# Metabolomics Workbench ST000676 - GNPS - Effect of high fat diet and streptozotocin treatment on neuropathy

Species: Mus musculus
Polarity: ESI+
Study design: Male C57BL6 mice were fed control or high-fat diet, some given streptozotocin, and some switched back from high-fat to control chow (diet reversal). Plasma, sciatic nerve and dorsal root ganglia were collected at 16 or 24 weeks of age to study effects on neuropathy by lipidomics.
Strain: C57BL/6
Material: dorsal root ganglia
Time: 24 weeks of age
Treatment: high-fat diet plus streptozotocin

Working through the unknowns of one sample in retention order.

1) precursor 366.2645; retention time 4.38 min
# abundant, above 20% of base peak
88.1124 [C5H14N+] 366.2645 [C21H36NO4+ precursor]
# less abundant, 5-20%
348.3259
# low abundance, below 5%
110.0604 279.0948 296.3299 324.3273 338.3437
Annotation: Tentative composition C21H36NO4+.

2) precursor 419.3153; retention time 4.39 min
# abundant, above 20% of base peak
149.0230 [C8H5O3+] 419.3181 [C26H43O4+ precursor]
# less abundant, 5-20%
71.0860 [C5H11+] 85.1010 [C6H13+] 127.1486 [C9H19+] 275.1644 [C17H23O3+] 293.1743 [C17H25O4+]
# low abundance, below 5%
57.0710 [C4H9+] 121.0208 121.0317 123.1159 167.0394 270.3091 275.1437 293.1606
Annotation: [M+H]+ of C26H42O4; probably Diisononyl phthalate, CC(C)CCCCCCOC(=O)c1ccccc1C(=O)OCCCCCCC(C)C or a near isomer.
Chance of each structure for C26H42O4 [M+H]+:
  Diisononyl phthalate, CC(C)CCCCCCOC(=O)c1ccccc1C(=O)OCCCCCCC(C)C: 76%
  Bis(3,5,5-trimethylhexyl) phthalate, CC(CCOC(=O)c1ccccc1C(=O)OCCC(C)CC(C)(C)C)CC(C)(C)C: 8%
  other: 16%

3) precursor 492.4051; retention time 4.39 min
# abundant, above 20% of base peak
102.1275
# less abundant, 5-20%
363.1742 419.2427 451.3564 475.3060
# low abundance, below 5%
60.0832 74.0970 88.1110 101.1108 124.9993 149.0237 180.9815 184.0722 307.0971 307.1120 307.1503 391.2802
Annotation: Fragments with one fitting formula: 102.1275 C6H16N+. Ranked ion formulas (unconfirmed): C30H54NO4+, score 0.28.

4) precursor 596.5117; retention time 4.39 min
# abundant, above 20% of base peak
284.3318 [C19H42N+] 285.3380 596.5098 [C32H70NO8+ precursor]
# less abundant, 5-20%
270.3188 285.1654 579.4700 579.4978
# low abundance, below 5%
89.0631 133.0857 177.1107 317.1084 317.1323 327.2151 340.2163 578.4944 579.5286
Annotation: Tentative composition C32H70NO8+. Likely class: Organooxygen compounds.

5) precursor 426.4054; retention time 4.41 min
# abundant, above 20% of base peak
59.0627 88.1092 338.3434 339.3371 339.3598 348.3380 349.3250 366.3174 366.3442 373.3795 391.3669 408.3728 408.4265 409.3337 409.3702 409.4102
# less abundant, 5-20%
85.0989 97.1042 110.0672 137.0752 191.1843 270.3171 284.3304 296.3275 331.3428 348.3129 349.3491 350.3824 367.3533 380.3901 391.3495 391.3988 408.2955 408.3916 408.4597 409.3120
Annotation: Precursor loses H2O + NH3 to 391.3669.

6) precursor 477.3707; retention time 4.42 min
# abundant, above 20% of base peak
477.3710 [C28H49N2O4+ precursor]
# less abundant, 5-20%
59.0616 [C2H7N2+] 436.3165
# low abundance, below 5%
86.0737 88.1173 151.0797 163.1478 [C12H19+] 311.2369 376.2829 [C23H38NO3+] 416.9281 459.3836 459.4062 460.2686 475.8573
Annotation: Tentative composition C28H49N2O4+. This ion alone may not settle the call.

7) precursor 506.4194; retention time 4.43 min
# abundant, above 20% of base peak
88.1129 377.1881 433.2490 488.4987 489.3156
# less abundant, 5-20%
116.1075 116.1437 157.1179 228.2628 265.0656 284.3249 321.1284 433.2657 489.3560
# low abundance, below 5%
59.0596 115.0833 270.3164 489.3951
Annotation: Fragments with one fitting formula: 116.1437 C7H18N+, 88.1129 C5H14N+.

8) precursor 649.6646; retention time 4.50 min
# abundant, above 20% of base peak
312.3251 [C20H42NO+] 338.3427 [C22H44NO+] 649.6606 [C42H85N2O2+ precursor]
# less abundant, 5-20%
268.3016 [C18H38N+] 270.3119 284.3312 [C19H42N+] 311.3042 [C19H39N2O+] 312.3593 352.3551 [C23H46NO+] 366.3712 [C24H48NO+]
# low abundance, below 5%
111.1197 185.0818 205.0811 251.1342 269.3079 270.3337 298.3490 301.1497 303.3001 303.3193 321.3121 321.3298 350.3443 352.3404 562.3879 631.3904 631.4347
Annotation: Tentative composition C42H85N2O2+.
